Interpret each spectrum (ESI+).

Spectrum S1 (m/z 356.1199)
224.078(1.000) C8H10N5O3+
178.071(0.546)
247.005(0.136)
240.029(0.124)
340.021(0.121)
297.216(0.118)
134.965(0.107)
219.052(0.104)
232.996(0.104)
121.026(0.095)
349.210(0.095)
179.084(0.092)
110.072(0.090)
206.064(0.090)
222.117(0.090)
226.091(0.087)
268.086(0.087) C6H14N5O7+
257.144(0.084)
155.098(0.081)
182.034(0.081)
179.050(0.078)
292.164(0.078)
174.003(0.075)
223.976(0.075)
295.126(0.075)
178.000(0.072)
238.070(0.069)
296.008(0.069)
283.204(0.064)
224.027(0.061)
283.988(0.058)
179.009(0.049)
222.033(0.046)
Assignment: Ion formula probably C13H18N5O7+. This scan alone may not settle the call. (p = 0.73). Retention 2.0 min.
Structure candidates for C13H17N5O7 [M+H]+, most likely first: CC(Nc1nc(O)c2ncn(C3OC(CO)C(O)C3O)c2n1)C(=O)O (27%) | something else (73%)

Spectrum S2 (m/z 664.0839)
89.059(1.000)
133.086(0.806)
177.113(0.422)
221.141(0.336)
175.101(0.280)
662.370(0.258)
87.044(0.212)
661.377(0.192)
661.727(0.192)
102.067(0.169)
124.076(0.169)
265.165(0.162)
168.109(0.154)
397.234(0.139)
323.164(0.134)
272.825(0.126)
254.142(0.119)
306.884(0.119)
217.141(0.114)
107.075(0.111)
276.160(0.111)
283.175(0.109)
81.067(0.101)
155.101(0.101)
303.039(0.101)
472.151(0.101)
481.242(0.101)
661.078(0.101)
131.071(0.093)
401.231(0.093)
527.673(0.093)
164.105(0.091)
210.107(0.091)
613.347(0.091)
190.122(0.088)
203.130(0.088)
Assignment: By mass alone: 124.076 C7H10NO+, 89.059 C4H9O2+, 87.044 C4H7O2+. Commonly read as 89.059 (polyethylene glycol unit), though other structures fit. Retention 4.1 min.

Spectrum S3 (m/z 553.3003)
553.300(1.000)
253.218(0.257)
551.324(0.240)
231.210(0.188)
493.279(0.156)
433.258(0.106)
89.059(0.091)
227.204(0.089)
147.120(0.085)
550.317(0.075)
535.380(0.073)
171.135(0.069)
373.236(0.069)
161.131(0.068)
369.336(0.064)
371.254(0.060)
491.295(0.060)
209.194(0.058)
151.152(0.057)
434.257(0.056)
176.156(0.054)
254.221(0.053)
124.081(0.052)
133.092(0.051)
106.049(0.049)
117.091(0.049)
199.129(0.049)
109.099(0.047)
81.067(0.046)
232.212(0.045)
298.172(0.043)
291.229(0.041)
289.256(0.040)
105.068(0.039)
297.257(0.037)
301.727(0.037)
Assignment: Ion formula probably C29H45O10+. Retention 6.8 min.

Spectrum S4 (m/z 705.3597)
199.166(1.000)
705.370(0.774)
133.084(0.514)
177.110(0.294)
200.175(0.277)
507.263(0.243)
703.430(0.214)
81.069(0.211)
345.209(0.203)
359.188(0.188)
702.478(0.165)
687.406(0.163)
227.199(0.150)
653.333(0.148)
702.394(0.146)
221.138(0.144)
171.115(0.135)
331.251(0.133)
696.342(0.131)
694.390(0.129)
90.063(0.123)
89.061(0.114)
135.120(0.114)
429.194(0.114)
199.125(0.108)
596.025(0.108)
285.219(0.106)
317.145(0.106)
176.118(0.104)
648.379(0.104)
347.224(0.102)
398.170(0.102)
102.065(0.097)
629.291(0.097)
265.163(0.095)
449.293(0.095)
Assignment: By mass alone: 102.065 C3H8N3O+, 81.069 C6H9+. Retention 5.8 min.

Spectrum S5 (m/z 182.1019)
165.075(1.000) C6H13O5+
103.039(0.818) C4H7O3+
147.066(0.459)
119.070(0.366) C5H11O3+
159.966(0.164)
182.105(0.156)
141.958(0.111)
107.071(0.109)
89.061(0.103)
121.048(0.081)
90.940(0.079)
119.029(0.075)
87.043(0.071)
125.066(0.063)
166.094(0.063)
120.071(0.061)
142.052(0.061)
121.031(0.059)
148.070(0.057)
137.081(0.055) C5H13O4+
166.082(0.049)
131.974(0.047)
166.026(0.047)
167.045(0.047)
139.046(0.045)
157.975(0.045)
166.048(0.043)
110.975(0.040)
Assignment: Ion formula probably C6H16NO5+. (p = 0.86). Retention 0.8 min.
Structure candidates for C6H12O5 [M+NH4]+, most likely first: Rhamnose, CC1OC(O)C(O)C(O)C1O (7%) | methoxymethoxymethyl 2-hydroxypropanoate, COCOCOC(=O)C(C)O (3%) | something else (90%)

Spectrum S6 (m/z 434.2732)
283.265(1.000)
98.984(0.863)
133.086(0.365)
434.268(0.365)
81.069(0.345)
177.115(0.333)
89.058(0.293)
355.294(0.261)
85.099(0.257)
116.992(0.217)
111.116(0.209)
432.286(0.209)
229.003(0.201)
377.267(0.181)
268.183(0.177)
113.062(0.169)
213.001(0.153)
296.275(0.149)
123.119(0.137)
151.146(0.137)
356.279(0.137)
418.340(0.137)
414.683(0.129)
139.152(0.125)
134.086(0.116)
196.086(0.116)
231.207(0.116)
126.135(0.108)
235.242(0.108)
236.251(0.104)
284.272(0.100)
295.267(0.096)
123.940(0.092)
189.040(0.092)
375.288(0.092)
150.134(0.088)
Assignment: By mass alone: 111.116 C8H15+. Retention 7.5 min.

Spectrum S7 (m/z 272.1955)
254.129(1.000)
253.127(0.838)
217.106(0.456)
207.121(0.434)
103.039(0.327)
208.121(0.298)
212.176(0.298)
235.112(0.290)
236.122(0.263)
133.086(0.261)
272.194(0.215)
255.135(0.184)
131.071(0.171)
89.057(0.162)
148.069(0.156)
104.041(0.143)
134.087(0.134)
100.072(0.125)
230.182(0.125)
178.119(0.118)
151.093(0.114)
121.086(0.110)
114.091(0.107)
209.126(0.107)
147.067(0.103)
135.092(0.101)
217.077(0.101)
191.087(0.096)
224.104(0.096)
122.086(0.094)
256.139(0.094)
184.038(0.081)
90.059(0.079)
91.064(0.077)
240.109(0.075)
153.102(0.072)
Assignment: By mass alone: 153.102 C8H13N2O+, 121.086 C5H13O3+, 103.039 C4H7O3+. Retention 2.2 min.

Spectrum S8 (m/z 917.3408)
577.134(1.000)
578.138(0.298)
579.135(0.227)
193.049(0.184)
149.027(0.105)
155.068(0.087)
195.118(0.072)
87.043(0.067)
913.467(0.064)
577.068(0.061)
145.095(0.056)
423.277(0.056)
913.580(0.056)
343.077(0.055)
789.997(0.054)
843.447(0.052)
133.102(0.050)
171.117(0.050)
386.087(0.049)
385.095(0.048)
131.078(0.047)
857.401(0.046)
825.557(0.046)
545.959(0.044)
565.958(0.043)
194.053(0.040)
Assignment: By mass alone: 171.117 C13H15+, 87.043 C4H7O2+. Retention 6.1 min.

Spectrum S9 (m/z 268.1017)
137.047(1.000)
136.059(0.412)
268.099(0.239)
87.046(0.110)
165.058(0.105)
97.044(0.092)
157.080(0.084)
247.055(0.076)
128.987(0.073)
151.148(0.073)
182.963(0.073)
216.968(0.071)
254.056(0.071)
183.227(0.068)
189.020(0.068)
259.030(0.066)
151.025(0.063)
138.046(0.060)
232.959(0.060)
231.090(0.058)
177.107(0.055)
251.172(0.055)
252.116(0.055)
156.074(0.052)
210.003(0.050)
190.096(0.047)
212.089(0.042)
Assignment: Losses from the precursor: C5H8O4 to 136.059. Retention 0.7 min.

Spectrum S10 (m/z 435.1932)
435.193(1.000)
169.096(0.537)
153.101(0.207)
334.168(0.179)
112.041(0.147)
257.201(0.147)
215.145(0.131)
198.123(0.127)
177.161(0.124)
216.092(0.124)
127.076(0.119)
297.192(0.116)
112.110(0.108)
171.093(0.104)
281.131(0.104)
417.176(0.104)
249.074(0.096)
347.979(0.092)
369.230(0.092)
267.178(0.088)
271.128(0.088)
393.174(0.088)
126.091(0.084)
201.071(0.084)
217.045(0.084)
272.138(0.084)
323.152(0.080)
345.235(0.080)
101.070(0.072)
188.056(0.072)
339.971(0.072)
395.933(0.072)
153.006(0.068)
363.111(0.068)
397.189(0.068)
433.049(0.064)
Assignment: By mass alone: 126.091 C7H12NO+, 101.070 C4H9N2O+. Retention 1.2 min.

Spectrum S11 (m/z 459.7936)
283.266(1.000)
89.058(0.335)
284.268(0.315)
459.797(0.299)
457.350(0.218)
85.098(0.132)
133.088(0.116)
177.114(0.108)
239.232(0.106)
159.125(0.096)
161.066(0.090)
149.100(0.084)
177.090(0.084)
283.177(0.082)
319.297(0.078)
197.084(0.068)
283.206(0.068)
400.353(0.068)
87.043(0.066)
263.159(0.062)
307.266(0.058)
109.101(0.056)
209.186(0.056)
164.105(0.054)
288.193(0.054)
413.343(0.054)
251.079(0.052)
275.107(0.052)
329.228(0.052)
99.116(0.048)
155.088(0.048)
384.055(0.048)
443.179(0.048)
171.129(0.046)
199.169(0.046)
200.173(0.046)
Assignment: By mass alone: 109.101 C8H13+, 89.058 C4H9O2+, 87.043 C4H7O2+. Commonly read as 89.058 (polyethylene glycol unit), though other structures fit. Retention 7.5 min.

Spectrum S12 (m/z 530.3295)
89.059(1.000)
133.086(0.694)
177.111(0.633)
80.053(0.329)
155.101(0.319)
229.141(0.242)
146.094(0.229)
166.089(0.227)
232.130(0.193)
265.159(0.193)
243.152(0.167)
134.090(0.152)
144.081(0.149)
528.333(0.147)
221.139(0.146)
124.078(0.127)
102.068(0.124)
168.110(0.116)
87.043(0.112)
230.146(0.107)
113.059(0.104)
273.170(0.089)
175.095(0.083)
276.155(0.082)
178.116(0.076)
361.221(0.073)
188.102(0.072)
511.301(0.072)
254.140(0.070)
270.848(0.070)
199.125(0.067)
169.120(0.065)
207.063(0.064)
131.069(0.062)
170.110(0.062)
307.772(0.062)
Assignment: By mass alone: 144.081 C10H10N+, 133.086 C6H13O3+, 89.059 C4H9O2+, 87.043 C4H7O2+. Commonly read as 133.086 (polyethylene glycol unit), 89.059 (polyethylene glycol unit), though other structures fit. Retention 4.1 min.

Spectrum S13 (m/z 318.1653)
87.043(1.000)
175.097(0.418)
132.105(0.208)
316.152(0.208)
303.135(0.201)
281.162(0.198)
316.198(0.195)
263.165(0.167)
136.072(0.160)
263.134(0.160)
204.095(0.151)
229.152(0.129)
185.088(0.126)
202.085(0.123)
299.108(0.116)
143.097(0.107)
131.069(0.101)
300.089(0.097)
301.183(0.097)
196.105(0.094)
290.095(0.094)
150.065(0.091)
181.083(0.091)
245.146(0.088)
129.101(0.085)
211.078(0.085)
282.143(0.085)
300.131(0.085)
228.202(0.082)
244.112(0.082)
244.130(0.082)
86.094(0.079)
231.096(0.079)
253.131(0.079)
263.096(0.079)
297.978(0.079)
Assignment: Ion formula probably C13H24N3O6+. This scan alone may not settle the call. Retention 2.2 min.

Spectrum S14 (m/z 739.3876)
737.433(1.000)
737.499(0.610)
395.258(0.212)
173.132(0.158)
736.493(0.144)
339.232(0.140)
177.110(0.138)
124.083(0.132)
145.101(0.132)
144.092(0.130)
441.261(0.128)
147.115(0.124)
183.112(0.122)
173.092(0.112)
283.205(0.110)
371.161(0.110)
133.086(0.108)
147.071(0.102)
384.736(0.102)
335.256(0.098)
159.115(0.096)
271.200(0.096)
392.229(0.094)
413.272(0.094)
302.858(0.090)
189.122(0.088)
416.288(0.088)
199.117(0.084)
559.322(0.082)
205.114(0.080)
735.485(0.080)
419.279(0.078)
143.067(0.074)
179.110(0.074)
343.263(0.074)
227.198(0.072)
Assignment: By mass alone: 173.132 C13H17+, 145.101 C11H13+, 133.086 C6H13O3+. Retention 5.8 min.

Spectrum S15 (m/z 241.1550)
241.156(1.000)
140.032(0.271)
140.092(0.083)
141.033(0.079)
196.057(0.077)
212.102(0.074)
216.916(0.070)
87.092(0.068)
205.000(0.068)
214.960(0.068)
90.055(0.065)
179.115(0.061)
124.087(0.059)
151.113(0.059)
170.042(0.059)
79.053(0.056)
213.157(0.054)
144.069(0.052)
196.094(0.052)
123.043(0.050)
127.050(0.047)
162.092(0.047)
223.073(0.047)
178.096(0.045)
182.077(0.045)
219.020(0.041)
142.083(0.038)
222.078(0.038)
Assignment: By mass alone: 127.050 C5H7N2O2+, 90.055 C3H8NO2+, 87.092 C4H11N2+. Retention 0.7 min.

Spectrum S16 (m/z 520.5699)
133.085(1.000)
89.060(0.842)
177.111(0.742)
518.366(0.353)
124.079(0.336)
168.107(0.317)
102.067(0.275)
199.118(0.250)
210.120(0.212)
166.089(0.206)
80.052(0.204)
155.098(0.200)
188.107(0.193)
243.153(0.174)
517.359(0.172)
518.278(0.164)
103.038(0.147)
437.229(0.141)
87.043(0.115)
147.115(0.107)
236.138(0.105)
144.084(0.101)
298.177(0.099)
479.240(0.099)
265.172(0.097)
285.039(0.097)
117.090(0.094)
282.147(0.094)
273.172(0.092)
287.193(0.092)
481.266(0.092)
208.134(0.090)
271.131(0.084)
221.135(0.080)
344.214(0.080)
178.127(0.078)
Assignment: By mass alone: 103.038 C4H7O3+, 89.060 C4H9O2+, 87.043 C4H7O2+. Commonly read as 89.060 (polyethylene glycol unit), though other structures fit. Retention 4.1 min.

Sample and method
Source: Homo sapiens
Acquired on: maXis
Preparation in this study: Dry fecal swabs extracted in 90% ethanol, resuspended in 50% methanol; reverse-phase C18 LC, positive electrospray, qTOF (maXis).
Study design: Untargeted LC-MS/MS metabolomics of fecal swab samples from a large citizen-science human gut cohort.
Material: feces
Extract: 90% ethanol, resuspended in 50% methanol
Dataset: AmericanGut3K dataset
Repository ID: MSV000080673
